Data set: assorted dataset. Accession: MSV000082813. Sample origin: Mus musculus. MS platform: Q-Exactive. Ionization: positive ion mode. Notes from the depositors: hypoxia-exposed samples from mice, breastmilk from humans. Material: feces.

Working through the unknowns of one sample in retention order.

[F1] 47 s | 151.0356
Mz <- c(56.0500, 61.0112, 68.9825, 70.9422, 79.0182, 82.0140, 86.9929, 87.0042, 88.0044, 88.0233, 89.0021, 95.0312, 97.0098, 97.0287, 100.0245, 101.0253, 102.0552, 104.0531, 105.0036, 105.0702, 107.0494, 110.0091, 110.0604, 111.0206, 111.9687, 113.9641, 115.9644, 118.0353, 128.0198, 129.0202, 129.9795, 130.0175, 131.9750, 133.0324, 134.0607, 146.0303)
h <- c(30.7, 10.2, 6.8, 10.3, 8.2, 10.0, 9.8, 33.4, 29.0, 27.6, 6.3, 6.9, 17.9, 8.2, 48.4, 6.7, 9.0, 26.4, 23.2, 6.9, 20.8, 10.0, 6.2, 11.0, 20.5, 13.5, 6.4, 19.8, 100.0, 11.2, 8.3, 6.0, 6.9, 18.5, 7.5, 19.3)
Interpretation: Likely magnesium adduct ion: MgC5H7N2O2+. Estimated probability 0.64.

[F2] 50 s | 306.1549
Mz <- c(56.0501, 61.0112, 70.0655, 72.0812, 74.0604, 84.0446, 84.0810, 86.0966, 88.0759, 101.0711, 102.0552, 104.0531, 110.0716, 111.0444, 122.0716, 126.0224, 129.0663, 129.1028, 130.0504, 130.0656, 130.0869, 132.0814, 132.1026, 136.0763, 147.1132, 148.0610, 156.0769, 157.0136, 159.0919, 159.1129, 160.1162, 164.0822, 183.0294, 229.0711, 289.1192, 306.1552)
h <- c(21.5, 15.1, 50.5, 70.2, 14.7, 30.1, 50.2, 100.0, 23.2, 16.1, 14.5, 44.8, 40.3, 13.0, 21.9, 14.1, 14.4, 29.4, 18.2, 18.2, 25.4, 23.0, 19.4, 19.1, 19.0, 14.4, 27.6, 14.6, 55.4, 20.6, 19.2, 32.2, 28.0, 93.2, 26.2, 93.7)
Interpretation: Best ion formula, uncertain: C12H21N5NaO3+. The call may need more than this one scan. Estimated probability 0.66.
Assigned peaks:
  56.0501 C3H6N+
  70.0655 C4H8N+
  72.0812 C4H10N+
  74.0604 C3H8NO+
  84.0446 C4H6NO+
  84.0810 C5H10N+
  86.0966 C5H12N+
  88.0759 C4H10NO+
  101.0711 C4H9N2O+
  102.0552 C4H8NO2+
  110.0716 C5H8N3+ loss of C7H13N2NaO3
  111.0444 C6H7O2+ loss of C6H14N5NaO
  122.0716 C6H8N3+ loss of C6H13N2NaO3
  129.0663 C5H9N2O2+ loss of C7H12N3NaO
  129.1028 C6H13N2O+ loss of C6H8N3NaO2
  130.0504 C5H8NO3+ loss of C7H13N4Na
  130.0656 C9H8N+ loss of C3H13N4NaO3
  130.0869 C6H12NO2+ loss of C6H9N4NaO
  132.0814 C9H10N+ loss of C3H11N4NaO3
  132.1026 C6H14NO2+ loss of C6H7N4NaO
  136.0763 C8H10NO+ loss of C4H11N4NaO2
  147.1132 C6H15N2O2+ loss of C6H6N3NaO
  156.0769 C6H10N3O2+ loss of C6H11N2NaO
  159.0919 C10H11N2+ loss of C2H10N3NaO3
  159.1129 C7H15N2O2+ loss of C5H6N3NaO
  164.0822 C8H10N3O+ loss of C4H11N2NaO2
  306.1552 precursor

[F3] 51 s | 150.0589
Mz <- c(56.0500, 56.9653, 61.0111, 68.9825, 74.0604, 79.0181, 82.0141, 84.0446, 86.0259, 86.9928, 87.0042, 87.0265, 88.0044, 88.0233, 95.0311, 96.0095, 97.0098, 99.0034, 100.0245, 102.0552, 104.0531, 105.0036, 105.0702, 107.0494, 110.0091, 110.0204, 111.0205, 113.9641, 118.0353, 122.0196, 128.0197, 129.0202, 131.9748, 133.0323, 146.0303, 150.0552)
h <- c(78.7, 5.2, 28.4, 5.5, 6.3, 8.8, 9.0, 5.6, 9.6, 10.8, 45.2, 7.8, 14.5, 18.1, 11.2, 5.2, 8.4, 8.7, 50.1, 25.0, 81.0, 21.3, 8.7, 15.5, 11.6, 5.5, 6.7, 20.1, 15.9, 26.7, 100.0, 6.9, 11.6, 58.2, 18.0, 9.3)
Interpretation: The ion is C5H12NO2S+. Much of the strong signal is not assigned to this ion.

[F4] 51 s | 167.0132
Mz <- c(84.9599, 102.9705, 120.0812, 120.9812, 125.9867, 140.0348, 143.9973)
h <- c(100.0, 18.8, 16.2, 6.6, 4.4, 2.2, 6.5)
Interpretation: Likely calcium adduct ion: CaC5H7N2O2+. Estimated probability 0.86.

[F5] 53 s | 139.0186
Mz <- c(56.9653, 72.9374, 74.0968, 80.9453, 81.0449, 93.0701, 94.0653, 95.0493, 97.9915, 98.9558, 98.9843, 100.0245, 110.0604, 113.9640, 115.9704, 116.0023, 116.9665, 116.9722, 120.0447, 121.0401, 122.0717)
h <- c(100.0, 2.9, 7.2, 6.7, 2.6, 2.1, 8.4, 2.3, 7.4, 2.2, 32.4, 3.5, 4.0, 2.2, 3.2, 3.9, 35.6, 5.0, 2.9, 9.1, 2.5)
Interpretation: Likely calcium adduct ion: CaC4H7N2O+. Estimated probability 0.55.

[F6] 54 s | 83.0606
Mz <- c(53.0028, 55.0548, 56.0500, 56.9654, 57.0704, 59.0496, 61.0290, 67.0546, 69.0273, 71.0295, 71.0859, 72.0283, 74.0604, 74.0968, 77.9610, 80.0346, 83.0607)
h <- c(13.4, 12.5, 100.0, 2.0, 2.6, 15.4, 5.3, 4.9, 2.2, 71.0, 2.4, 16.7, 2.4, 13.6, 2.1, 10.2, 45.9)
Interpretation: Likely formula C4H6N2 ([M+H]+, ion C4H7N2+).

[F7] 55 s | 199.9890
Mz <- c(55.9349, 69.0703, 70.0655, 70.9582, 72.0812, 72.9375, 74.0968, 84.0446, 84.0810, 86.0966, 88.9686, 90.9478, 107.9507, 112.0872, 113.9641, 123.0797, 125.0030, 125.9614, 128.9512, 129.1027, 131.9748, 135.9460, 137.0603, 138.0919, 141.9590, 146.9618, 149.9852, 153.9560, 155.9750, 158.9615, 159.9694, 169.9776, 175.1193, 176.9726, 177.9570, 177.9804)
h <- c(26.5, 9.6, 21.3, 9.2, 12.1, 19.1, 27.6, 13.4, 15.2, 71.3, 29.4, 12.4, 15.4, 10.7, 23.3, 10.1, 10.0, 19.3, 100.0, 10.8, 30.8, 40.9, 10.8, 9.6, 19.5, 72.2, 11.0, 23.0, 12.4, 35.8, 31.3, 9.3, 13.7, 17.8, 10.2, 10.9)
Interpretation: Reads as inorganic or metal-containing ion. Estimated probability 0.80.

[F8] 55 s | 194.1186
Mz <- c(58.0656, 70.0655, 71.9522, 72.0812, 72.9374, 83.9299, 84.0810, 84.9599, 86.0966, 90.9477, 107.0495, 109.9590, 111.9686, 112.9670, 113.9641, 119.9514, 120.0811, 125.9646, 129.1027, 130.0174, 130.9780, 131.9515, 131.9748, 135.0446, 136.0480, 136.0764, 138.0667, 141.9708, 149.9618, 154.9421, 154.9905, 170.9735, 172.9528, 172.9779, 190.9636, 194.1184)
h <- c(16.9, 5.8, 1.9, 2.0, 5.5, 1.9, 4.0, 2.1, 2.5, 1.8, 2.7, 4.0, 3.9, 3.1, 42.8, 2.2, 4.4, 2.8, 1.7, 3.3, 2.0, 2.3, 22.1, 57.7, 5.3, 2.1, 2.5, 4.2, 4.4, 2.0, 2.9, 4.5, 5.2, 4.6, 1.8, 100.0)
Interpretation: Likely formula C11H15NO2 ([M+H]+, ion C11H16NO2+). Estimated probability 0.73.
Assigned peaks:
  58.0656 C3H8N+ loss of C8H8O2
  70.0655 C4H8N+ loss of C7H8O2
  84.0810 C5H10N+ loss of C6H6O2
  86.0966 C5H12N+ loss of C6H4O2
  107.0495 C7H7O+ loss of C4H9NO
  120.0811 C8H10N+ loss of C3H6O2
  135.0446 C8H7O2+ loss of C3H9N
  194.1184 precursor

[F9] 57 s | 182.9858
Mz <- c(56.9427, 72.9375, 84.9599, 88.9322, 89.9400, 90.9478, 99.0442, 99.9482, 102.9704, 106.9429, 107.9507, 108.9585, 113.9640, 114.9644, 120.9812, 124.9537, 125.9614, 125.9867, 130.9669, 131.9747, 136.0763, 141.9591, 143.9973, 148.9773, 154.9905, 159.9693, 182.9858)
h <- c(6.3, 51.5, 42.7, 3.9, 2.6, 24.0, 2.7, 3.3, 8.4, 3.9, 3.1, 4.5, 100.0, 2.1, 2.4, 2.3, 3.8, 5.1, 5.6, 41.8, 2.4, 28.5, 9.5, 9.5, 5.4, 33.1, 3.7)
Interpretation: Reads as inorganic or metal-containing ion. Estimated probability 0.80.

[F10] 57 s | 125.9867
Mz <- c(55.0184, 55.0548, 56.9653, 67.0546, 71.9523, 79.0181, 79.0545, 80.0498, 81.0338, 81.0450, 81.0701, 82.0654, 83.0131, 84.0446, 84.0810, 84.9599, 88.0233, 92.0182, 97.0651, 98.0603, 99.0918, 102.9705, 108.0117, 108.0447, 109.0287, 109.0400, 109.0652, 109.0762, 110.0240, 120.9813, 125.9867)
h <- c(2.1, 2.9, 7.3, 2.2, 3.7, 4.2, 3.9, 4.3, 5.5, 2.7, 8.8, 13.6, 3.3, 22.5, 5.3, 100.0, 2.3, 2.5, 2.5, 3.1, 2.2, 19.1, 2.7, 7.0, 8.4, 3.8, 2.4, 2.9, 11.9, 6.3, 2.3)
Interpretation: Likely calcium adduct ion: CaC3H4NO2+. Estimated probability 0.65.

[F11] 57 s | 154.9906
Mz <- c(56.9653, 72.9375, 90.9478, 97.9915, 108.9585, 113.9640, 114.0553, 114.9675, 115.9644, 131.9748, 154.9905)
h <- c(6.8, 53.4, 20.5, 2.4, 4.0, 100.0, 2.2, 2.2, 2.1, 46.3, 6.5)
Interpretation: Reads as inorganic or metal-containing ion. Estimated probability 0.80.

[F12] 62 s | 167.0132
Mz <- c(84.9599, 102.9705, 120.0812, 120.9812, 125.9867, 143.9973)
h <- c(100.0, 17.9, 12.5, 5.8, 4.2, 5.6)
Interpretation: Likely calcium adduct ion: CaC5H7N2O2+. Estimated probability 0.86.

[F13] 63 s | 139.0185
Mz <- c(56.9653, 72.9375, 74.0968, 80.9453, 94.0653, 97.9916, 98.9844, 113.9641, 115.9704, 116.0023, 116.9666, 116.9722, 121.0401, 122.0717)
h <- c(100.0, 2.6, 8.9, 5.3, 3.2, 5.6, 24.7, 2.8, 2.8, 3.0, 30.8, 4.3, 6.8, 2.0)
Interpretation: Likely calcium adduct ion: CaC4H7N2O+. Estimated probability 0.55.

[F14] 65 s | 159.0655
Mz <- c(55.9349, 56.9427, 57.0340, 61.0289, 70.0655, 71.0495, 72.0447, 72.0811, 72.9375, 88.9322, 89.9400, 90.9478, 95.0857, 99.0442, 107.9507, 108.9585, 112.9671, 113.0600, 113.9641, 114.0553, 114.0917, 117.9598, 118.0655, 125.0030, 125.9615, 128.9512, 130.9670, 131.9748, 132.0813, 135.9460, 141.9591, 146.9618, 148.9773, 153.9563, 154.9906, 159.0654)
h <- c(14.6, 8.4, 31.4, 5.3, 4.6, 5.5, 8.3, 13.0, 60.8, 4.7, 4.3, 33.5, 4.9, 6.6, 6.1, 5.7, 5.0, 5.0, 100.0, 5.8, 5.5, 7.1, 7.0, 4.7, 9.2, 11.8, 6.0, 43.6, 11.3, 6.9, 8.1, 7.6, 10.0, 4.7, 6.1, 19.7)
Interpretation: The ion is C7H11O4+. A better scan would help confirm this. Much of the strong signal is not assigned to this ion.

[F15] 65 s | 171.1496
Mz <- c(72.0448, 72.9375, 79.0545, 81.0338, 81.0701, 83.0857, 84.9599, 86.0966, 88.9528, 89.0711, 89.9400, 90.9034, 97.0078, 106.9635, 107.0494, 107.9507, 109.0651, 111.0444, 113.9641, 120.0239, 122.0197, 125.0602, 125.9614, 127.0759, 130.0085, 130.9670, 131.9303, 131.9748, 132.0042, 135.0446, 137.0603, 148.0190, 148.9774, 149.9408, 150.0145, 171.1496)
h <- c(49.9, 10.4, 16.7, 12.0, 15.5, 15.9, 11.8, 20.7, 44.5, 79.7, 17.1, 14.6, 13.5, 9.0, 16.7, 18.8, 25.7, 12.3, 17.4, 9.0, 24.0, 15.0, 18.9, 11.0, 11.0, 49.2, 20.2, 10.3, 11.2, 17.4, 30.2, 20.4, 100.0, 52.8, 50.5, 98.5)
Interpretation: The ion is C9H19N2O+. Much of the strong signal is not assigned to this ion.

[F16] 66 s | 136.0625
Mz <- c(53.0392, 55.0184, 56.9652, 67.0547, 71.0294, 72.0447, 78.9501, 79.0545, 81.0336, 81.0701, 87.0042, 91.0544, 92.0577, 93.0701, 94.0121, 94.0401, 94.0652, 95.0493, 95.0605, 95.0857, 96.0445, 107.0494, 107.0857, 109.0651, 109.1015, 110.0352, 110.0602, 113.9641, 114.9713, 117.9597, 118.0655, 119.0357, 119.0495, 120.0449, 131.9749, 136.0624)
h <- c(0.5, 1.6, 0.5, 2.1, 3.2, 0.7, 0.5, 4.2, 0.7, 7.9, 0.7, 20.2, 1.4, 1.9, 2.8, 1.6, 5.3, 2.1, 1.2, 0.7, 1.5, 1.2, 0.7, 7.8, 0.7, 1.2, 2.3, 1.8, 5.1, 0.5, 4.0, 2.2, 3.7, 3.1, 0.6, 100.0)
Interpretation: Best ion formula, uncertain: C5H6N5+.
